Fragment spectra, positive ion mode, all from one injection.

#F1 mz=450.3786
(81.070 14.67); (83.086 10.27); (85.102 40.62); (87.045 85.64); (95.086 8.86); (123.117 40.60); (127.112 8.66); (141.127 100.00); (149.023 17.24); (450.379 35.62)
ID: Tentative composition C24H52NO6+. Another ion of the same compound would help confirm this. It comes off at 7.2 min.
Assigned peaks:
  81.070 C6H9+
  83.086 C6H11+
  85.102 C6H13+
  87.045 C4H7O2+
  95.086 C7H11+
  123.117 C9H15+
  127.112 C8H15O+
  141.127 C9H17O+
  450.379 C24H52NO6+ (precursor)

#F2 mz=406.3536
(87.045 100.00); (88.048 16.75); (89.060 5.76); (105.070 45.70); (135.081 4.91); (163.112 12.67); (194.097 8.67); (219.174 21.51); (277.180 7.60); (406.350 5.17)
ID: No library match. Ranked ion formulas (unconfirmed): C22H48NO5+ (score 0.64, explains 72%). If right, neutral C22H44O5, [M+NH4]+. Under C22H48NO5+: peaks explained: 219.174 C15H23O+, 163.112 C11H15O+, 135.081 C9H11O+, 105.070 C8H9+, 87.045 C4H7O2+. It comes off at 7.2 min.

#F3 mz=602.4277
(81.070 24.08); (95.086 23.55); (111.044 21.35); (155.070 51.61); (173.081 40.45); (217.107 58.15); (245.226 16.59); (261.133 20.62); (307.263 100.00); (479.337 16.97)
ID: Likely formula C32H56O9 ([M+NH4]+, ion C32H60NO9+). It comes off at 7.2 min.
Assigned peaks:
  81.070 C6H9+
  95.086 C7H11+
  111.044 C6H7O2+
  155.070 C8H11O3+
  173.081 C8H13O4+
  217.107 C10H17O5+
  245.226 C18H29+
  261.133 C12H21O6+
  307.263 C20H35O2+

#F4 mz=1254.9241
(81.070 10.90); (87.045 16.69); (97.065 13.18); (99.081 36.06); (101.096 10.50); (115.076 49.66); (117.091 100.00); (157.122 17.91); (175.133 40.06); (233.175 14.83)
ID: [M+NH4]+ of C63H128O22, probably CC(O)COC(C)COC(C)COC(C)COC(C)COC(C)COC(C)COC(C)COC(C)COC(C)COC(C)COC(C)COC(C)COC(C)COC(C)COC(C)COC(C)COC(C)COC(C)COC(C)COC(C)CO. It comes off at 7.5 min.
Chance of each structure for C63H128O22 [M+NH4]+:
  CC(O)COC(C)COC(C)COC(C)COC(C)COC(C)COC(C)COC(C)COC(C)COC(C)COC(C)COC(C)COC(C)COC(C)COC(C)COC(C)COC(C)COC(C)COC(C)COC(C)COC(C)CO 0.75
  something else 0.25
Assigned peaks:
  81.070 C6H9+
  87.045 C4H7O2+
  97.065 C6H9O+
  99.081 C6H11O+
  101.096 C6H13O+
  115.076 C6H11O2+
  117.091 C6H13O2+
  157.122 C9H17O2+
  175.133 C9H19O3+
  233.175 C12H25O4+

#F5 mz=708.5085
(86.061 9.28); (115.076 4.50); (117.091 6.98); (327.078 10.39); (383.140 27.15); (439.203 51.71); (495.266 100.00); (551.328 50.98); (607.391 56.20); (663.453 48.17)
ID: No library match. Ranked ion formulas (unconfirmed): C37H76NO7P2+ (score 0.49, explains 100%). Losses from the precursor: C2H7N to 663.453. Fragments with one fitting formula: 117.091 C6H13O2+, 86.061 C4H8NO+. It comes off at 7.5 min.

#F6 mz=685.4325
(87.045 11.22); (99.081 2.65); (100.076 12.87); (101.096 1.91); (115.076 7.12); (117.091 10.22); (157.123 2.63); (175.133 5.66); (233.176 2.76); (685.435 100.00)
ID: Tentative composition C42H63NaO4P+. Another ion of the same compound would help confirm this. It comes off at 7.6 min.

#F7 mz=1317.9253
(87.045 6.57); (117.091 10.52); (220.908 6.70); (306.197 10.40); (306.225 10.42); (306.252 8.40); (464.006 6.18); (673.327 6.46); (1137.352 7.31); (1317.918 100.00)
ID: Tentative composition C66H134NaO23+. Another ion of the same compound would help confirm this. It comes off at 7.6 min.

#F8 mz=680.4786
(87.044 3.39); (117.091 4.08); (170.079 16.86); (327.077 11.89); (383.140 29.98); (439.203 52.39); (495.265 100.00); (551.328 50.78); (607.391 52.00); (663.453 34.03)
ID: [M+NH4]+ of C42H63O4P, probably Tris(2,4-di-tert-butylphenyl)phosphate, CC(C)(C)c1ccc(OP(=O)(Oc2ccc(C(C)(C)C)cc2C(C)(C)C)Oc2ccc(C(C)(C)C)cc2C(C)(C)C)c(C(C)(C)C)c1. Class: Organic phosphoric acids and derivatives. It comes off at 7.7 min.
Chance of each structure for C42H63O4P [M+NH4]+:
  Tris(2,4-di-tert-butylphenyl)phosphate, CC(C)(C)c1ccc(OP(=O)(Oc2ccc(C(C)(C)C)cc2C(C)(C)C)Oc2ccc(C(C)(C)C)cc2C(C)(C)C)c(C(C)(C)C)c1 0.75
  something else 0.25
Assigned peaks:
  383.140 C22H24O4P+
  439.203 C26H32O4P+
  495.265 C30H40O4P+ loss of C12H27N
  551.328 C34H48O4P+ loss of C8H19N
  607.391 C38H56O4P+ loss of C4H11N
  663.453 C42H64O4P+ loss of NH3

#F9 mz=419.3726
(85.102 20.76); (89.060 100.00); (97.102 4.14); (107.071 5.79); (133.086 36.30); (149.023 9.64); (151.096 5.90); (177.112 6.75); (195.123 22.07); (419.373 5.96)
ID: [M+H]+ of C24H50O5; probably 2-[2-[2-(2-hexadecoxyethoxy)ethoxy]ethoxy]ethanol, CCCCCCCCCCCCCCCCOCCOCCOCCOCCO or a near isomer. Class: Organooxygen compounds. It comes off at 7.7 min.
Chance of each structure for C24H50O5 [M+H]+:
  2-[2-[2-(2-hexadecoxyethoxy)ethoxy]ethoxy]ethanol, CCCCCCCCCCCCCCCCOCCOCCOCCOCCO 0.76
  something else 0.24
Assigned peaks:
  85.102 C6H13+
  97.102 C7H13+
  107.071 C4H11O3+
  151.096 C6H15O4+
  195.123 C8H19O5+
  419.373 C24H51O5+ (precursor)

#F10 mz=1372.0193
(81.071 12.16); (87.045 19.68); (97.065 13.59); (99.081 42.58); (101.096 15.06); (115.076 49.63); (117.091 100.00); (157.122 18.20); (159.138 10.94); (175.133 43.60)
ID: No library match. No confident formula. Fragments with one fitting formula: 159.138 C9H19O2+, 117.091 C6H13O2+, 115.076 C6H11O2+, 101.096 C6H13O+, 99.081 C6H11O+, 97.065 C6H9O+, 87.045 C4H7O2+. It comes off at 7.9 min.

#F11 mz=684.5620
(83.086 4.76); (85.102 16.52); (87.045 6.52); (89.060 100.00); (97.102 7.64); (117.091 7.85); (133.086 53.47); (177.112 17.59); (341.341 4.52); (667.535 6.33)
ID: [M+NH4]+ of C36H74O10; a weak lead is CCCCCCCCCCCCCCCCCCOCCOCCOCCOCCOCCOCCOCCOCCOCCO or something close to it. Class: Organooxygen compounds. It comes off at 8.2 min.
Chance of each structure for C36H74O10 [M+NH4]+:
  CCCCCCCCCCCCCCCCCCOCCOCCOCCOCCOCCOCCOCCOCCOCCO 0.54
  something else 0.46
Assigned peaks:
  83.086 C6H11+
  85.102 C6H13+
  87.045 C4H7O2+
  97.102 C7H13+
  117.091 C6H13O2+
  341.341 C22H45O2+
  667.535 C36H75O10+ loss of NH3

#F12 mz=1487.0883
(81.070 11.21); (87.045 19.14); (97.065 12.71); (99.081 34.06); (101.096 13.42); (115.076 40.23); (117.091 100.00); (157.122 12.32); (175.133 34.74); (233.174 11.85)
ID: Likely formula C75H152O26 ([M+NH4]+, ion C75H156NO26+). It comes off at 8.3 min.
Chance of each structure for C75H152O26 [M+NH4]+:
  CC(O)COC(C)COC(C)COC(C)COC(C)COC(C)COC(C)COC(C)COC(C)COC(C)COC(C)COC(C)COC(C)COC(C)COC(C)COC(C)COC(C)COC(C)COC(C)COC(C)COC(C)COC(C)COC(C)COC(C)COC(C)CO 0.49
  something else 0.51
Assigned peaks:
  81.070 C6H9+
  87.045 C4H7O2+
  97.065 C6H9O+
  99.081 C6H11O+
  101.096 C6H13O+
  115.076 C6H11O2+
  117.091 C6H13O2+
  157.122 C9H17O2+
  175.133 C9H19O3+
  233.174 C12H25O4+

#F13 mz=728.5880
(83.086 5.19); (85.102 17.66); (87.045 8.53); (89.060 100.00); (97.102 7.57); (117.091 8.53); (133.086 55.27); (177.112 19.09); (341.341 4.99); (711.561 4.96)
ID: [M+NH4]+ of C38H78O11; a weak lead is CCCCCCCCCCCCCCCCCCOCCOCCOCCOCCOCCOCCOCCOCCOCCOCCO or something close to it. Class: Organooxygen compounds. It comes off at 8.3 min.
Chance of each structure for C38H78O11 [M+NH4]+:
  CCCCCCCCCCCCCCCCCCOCCOCCOCCOCCOCCOCCOCCOCCOCCOCCO 0.53
  something else 0.47
Assigned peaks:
  83.086 C6H11+
  85.102 C6H13+
  87.045 C4H7O2+
  97.102 C7H13+
  117.091 C6H13O2+
  341.341 C22H45O2+
  711.561 C38H79O11+ loss of NH3

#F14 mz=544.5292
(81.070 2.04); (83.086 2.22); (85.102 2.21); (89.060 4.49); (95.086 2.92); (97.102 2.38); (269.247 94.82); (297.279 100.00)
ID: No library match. Ranked ion formulas (unconfirmed): C33H70NO4+ (score 0.87, explains 100%). Under C33H70NO4+: fragments: 297.279 C19H37O2+, 269.247 C17H33O2+. It comes off at 8.5 min.

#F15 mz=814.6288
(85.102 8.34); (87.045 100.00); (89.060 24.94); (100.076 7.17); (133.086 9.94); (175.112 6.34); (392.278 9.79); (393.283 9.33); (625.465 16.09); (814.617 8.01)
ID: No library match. No confident formula. Fragments with one fitting formula: 133.086 C6H13O3+, 100.076 C5H10NO+, 89.060 C4H9O2+, 87.045 C4H7O2+, 85.102 C6H13+. Commonly read as 89.060 (polyethylene glycol unit), though other structures fit. It comes off at 8.7 min.

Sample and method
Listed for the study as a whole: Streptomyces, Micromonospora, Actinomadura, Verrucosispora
Instrument: Q Exactive
Sample: medium: medium A1; material: bacterial culture crude extract; strain: PTE-011; method: Q Exactive, C18, positive mode; extract: ethyl acetate; time: 7 days
Project: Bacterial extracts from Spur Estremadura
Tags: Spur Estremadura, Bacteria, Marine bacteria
